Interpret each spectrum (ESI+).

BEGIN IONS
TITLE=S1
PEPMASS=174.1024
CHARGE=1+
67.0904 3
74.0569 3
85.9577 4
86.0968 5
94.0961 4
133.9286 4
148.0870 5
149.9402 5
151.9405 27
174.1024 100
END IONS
Fragments with one fitting formula: 148.0870 C8H10N3+. No confident formula. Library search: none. RT 9.2 min.

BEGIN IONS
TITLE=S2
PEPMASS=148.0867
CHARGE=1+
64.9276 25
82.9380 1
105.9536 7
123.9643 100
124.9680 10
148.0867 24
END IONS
Best ion formula, uncertain: C8H10N3+. May be an in-source fragment. Much of the strong signal is not assigned to this ion. RT 9.3 min.

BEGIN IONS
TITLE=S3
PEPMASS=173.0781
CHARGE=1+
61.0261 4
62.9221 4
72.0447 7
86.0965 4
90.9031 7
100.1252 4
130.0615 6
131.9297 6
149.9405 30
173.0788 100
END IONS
Reads as inorganic or metal-containing ion. This scan alone may not settle the call. Confidence 0.78. RT 9.3 min.

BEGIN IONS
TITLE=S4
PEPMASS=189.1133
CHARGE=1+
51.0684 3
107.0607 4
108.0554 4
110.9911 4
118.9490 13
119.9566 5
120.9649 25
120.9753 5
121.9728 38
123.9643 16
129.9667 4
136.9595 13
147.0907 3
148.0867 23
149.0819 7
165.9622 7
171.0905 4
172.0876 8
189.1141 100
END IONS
The ion is C10H13N4+. RT 9.3 min.

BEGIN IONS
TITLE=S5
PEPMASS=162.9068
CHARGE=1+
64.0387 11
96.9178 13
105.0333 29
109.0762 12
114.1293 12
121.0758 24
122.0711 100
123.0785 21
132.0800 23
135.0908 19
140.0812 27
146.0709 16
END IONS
No confident formula. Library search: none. RT 9.3 min.

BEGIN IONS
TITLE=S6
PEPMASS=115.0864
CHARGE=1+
56.0499 34 C3H6N+
57.0340 3
58.0655 2
59.0608 53 C2H7N2+
60.0448 18 C2H6NO+
63.9815 1
68.0498 1
70.0654 58 C4H8N+
72.0811 8 C4H10N+
73.0762 100 C3H9N2+
74.0603 16 C3H8NO+
74.0967 6
91.0006 1
97.0835 2
115.0866 14 C5H11N2O+ (precursor)
END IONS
C5H11N2O+; most likely C5H10N2O as [M+H]+. No structure assigned. Confidence 0.89. RT 9.3 min.
Structure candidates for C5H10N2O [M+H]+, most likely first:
- 0.08 N-(1-aminopropylidene)acetamide, CCC(N)=NC(C)=O
- 0.05 N-ethanimidoyl-N-methylacetamide, CC(=N)N(C)C(C)=O
- 0.87 something else

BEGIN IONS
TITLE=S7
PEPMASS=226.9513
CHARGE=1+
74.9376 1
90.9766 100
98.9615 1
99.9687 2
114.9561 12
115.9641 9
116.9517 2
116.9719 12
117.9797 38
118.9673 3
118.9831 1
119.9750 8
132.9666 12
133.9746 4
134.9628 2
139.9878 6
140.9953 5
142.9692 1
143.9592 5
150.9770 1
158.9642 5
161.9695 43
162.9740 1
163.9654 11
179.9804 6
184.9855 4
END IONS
Reads as inorganic or metal-containing ion. Confidence 0.80. RT 9.5 min.

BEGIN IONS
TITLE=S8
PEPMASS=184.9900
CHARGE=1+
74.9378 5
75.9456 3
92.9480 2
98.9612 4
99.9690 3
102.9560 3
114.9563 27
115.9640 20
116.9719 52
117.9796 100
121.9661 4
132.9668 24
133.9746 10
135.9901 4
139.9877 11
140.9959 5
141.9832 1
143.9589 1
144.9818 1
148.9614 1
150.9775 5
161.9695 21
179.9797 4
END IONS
Reads as inorganic or metal-containing ion. Confidence 0.80. RT 9.5 min.

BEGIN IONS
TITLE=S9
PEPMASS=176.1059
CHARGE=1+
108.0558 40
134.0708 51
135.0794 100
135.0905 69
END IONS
Best ion formula, uncertain: C11H14NO+. This scan alone may not settle the call. RT 9.5 min.

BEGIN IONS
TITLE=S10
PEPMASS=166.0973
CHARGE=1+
59.0607 5 C2H7N2+
67.0293 2
82.0647 1
83.0604 25 C4H7N2+
84.0441 4 C4H6NO+
84.0558 1
107.0603 7 C6H7N2+
120.0805 1
122.0704 1
123.0786 1
123.0912 4
124.0868 100 C6H10N3+
125.0706 10 C6H9N2O+
125.0818 42
125.1063 2
125.9724 1
148.0867 22 C8H10N3+
149.0706 6 C8H9N2O+
149.0819 8
149.0919 1
166.0970 53 C8H12N3O+ (precursor)
END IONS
C8H12N3O+; most likely C8H11N3O as [M+H]+. No structure assigned. Confidence 0.89. RT 9.5 min.
Structure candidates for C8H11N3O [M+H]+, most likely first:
- 0.09 N-(2,5-dimethylpyrimidin-4-yl)acetamide, CC(=O)Nc1nc(C)ncc1C (in silico)
- 0.04 CC(=O)Nc1cnc(C)nc1C (in silico)
- 0.04 CC(=O)Nc1nc(C)cnc1C (in silico)
- 0.83 something else

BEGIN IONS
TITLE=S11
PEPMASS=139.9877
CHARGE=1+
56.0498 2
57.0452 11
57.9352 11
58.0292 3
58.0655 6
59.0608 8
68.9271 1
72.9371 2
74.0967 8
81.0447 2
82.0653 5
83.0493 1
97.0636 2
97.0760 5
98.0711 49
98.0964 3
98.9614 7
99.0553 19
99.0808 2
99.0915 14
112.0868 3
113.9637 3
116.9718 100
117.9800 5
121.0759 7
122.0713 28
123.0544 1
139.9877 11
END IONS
Probably not a sample metabolite as such: nickel adduct ion, NiC4H6N2+. Confidence 0.60. RT 9.5 min.

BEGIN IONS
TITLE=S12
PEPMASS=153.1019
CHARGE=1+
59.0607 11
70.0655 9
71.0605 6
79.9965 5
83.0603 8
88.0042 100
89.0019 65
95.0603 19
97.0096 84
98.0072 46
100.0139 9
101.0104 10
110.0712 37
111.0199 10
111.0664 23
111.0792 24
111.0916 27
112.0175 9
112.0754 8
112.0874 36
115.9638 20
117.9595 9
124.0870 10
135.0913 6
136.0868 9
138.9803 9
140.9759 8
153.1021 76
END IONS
Mass differences fit C2H2O to 111.0916. Fragments with one fitting formula: 135.0913 C8H11N2+, 124.0870 C6H10N3+, 111.0916 C6H11N2+, 111.0664 C4H7N4+, 110.0712 C5H8N3+, 95.0603 C5H7N2+, 83.0603 C4H7N2+, 71.0605 C3H7N2+, 70.0655 C4H8N+, 59.0607 C2H7N2+. Commonly read as 110.0712 (histidine immonium), though other structures fit. No confident formula. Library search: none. RT 9.6 min.

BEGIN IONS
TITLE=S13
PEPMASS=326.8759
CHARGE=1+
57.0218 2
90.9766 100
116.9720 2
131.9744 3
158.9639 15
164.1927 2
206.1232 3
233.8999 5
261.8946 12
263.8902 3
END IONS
Probably not a sample metabolite as such: salt cluster ion, C2H6O6Cl2Na4K+. Confidence 0.97. RT 9.6 min.

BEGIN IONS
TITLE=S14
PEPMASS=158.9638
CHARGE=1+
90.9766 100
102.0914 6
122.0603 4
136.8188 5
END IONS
Reads as inorganic or metal-containing ion. Confidence 0.65. RT 9.6 min.

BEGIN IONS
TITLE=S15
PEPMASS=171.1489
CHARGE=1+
72.0446 55 C3H6NO+
83.0855 10 C6H11+
89.0709 68 C3H9N2O+
162.9137 6
171.1489 100 C9H19N2O+ (precursor)
END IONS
C9H19N2O+; most likely C9H18N2O as [M+H]+. No structure assigned. Confidence 0.90. RT 9.6 min.
Structure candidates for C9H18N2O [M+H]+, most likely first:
- 0.28 3-Cyclohexyl-1,1-dimethylurea, CN(C)C(=O)NC1CCCCC1
- 0.72 something else

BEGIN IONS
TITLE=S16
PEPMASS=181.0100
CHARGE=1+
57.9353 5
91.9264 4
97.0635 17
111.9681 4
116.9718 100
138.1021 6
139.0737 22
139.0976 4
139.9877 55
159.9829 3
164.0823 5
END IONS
Reads as inorganic or metal-containing ion. This scan alone may not settle the call. Confidence 0.78. RT 9.6 min.

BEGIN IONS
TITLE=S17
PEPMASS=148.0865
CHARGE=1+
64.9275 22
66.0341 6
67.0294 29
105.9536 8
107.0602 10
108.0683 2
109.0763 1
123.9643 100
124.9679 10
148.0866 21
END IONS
Best ion formula, uncertain: C8H10N3+. Much of the strong signal is not assigned to this ion. RT 9.8 min.

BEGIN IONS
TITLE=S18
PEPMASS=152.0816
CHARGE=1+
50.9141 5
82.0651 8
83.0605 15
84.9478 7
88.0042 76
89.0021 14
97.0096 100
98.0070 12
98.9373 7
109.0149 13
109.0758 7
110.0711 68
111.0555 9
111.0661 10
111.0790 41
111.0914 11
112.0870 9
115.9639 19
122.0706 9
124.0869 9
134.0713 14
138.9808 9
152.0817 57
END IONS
Best ion formula, uncertain: C7H10N3O+. This scan alone may not settle the call. RT 9.8 min.

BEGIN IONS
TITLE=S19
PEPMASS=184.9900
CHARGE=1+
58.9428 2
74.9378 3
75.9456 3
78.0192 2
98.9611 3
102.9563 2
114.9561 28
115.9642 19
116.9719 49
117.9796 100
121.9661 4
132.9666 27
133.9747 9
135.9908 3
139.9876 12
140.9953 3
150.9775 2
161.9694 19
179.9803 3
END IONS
Reads as inorganic or metal-containing ion. Confidence 0.80. RT 10.0 min.

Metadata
Species: Homo sapiens
Mass spectrometer: Q Exactive
Preparation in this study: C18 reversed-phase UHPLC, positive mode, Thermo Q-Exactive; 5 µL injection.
Time: 16:00
Method: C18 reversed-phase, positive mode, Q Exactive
Data set: SEED - - part 1 Jan 2018
